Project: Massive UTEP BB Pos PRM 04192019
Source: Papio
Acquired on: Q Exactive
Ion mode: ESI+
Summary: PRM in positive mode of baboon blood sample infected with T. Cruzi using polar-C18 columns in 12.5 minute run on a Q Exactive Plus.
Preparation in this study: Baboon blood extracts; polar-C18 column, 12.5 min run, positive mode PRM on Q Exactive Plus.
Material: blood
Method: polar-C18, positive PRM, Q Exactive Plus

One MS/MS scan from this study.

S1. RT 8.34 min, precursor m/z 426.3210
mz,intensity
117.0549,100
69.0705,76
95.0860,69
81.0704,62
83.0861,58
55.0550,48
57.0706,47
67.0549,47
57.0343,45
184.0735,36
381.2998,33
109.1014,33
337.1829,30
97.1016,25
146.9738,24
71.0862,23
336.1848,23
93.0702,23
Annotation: Neutral losses: CH3NO to 381.2998. Candidate ion formulas, none certain: C24H44NO5+ (88% of fragment height). If C24H44NO5+: fragments: 381.2998 C23H41O4+, 117.0549 C5H9O3+, 109.1014 C8H13+, 97.1016 C7H13+, 95.0860 C7H11+, 93.0702 C7H9+, 83.0861 C6H11+, 81.0704 C6H9+, 71.0862 C5H11+, 69.0705 C5H9+, 67.0549 C5H7+, 57.0706 C4H9+, 57.0343 C3H5O+, 55.0550 C4H7+. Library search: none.
